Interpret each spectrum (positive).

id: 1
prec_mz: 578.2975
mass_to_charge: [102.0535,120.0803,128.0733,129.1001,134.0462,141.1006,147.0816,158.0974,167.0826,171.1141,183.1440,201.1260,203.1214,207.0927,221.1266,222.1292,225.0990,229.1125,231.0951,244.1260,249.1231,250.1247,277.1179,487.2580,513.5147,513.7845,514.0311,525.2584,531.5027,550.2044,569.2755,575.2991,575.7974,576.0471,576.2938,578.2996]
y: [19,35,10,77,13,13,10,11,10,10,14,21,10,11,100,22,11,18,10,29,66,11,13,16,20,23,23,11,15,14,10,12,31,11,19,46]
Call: Low-mass fragments fit 120.0803 C8H10N+, 102.0535 C4H8NO2+. Possible markers: 120.0803 (phenylalanine immonium). No confident formula. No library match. RT = 297 s

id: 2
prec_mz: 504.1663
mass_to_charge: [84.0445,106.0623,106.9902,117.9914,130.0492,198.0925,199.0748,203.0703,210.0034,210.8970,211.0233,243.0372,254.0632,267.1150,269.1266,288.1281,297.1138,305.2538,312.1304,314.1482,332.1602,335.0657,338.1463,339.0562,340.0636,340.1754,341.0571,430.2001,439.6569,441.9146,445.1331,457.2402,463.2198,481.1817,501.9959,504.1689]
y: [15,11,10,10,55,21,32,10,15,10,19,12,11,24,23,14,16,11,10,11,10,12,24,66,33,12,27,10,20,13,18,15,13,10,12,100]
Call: Low-mass fragments fit 130.0492 C5H8NO3+, 84.0445 C4H6NO+. Possible markers: 84.0445 (glutamate or glutamine fragment). No confident formula. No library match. RT = 359 s

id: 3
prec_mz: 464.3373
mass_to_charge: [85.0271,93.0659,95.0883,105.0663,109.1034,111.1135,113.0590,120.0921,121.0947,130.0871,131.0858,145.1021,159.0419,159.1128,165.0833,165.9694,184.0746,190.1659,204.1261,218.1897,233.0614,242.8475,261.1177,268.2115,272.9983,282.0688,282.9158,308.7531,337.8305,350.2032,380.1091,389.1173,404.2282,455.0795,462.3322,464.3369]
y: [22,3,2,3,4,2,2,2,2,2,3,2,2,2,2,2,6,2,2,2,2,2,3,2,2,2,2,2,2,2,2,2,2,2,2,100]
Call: Ion formula probably C27H46NO5+. RT = 472 s.
Peak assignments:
- 85.0271 C4H5O2+
- 113.0590 C6H9O2+
- 184.0746 C12H10NO+
- 218.1897 C15H24N+
- 464.3369 precursor

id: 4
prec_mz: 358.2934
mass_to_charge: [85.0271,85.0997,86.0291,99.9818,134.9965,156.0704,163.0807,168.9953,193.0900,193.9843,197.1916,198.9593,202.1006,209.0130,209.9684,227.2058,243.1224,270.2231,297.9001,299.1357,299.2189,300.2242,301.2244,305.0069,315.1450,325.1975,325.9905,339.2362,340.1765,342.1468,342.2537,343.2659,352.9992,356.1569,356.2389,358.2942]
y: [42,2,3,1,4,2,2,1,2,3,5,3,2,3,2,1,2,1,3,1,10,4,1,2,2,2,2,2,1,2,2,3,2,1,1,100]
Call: Ion formula probably C20H40NO4+. Class: Fatty Acyls. RT = 446 s.
Peak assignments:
- 85.0271 C4H5O2+
- 85.0997 C6H13+
- 299.2189 C17H31O4+ (loss of C3H9N)
- 358.2942 precursor

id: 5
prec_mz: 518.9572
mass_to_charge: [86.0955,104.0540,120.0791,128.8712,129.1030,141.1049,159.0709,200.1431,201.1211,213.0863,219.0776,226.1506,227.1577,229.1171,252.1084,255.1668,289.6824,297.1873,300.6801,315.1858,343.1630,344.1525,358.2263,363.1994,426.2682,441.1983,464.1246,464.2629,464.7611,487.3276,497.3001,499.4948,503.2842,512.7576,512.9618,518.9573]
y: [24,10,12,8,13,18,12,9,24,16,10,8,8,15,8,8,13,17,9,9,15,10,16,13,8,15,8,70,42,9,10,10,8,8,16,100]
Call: Low-mass fragments fit 120.0791 C8H10N+, 86.0955 C5H12N+. Possible markers: 120.0791 (phenylalanine immonium), 86.0955 (leucine or isoleucine immonium). No confident formula. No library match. RT = 293 s

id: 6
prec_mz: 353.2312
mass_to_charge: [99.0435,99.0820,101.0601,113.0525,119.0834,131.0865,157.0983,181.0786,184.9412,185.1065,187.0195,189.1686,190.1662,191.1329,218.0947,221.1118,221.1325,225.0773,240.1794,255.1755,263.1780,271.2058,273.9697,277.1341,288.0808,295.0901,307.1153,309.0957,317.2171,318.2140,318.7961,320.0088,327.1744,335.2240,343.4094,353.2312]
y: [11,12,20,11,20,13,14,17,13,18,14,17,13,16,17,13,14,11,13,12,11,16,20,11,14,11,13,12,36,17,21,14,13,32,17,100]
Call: Ion formula probably C20H33O5+. Much of the strong signal is not assigned to this ion. RT = 330 s

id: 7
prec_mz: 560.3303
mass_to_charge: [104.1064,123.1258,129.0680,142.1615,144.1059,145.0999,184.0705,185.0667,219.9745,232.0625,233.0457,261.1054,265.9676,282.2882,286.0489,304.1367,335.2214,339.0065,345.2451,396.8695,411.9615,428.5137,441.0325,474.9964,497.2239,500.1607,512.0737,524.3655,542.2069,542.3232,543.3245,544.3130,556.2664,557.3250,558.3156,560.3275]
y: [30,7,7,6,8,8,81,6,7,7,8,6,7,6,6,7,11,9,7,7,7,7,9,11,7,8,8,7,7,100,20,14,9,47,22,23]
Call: The ion is C28H51NO8P+. This scan alone may not settle the call. RT = 427 s

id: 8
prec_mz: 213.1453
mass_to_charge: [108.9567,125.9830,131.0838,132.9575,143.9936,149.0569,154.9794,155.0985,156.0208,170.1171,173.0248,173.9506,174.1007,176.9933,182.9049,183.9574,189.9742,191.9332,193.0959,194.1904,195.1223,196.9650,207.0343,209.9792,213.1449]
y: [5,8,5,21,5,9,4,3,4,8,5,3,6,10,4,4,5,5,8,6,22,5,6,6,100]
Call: Low-mass fragments fit 170.1171 C9H16NO2+. No confident formula. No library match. RT = 343 s

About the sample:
Organism or sample type: Mus musculus
MS platform: maXis
Health: autism spectrum disorder model
Project: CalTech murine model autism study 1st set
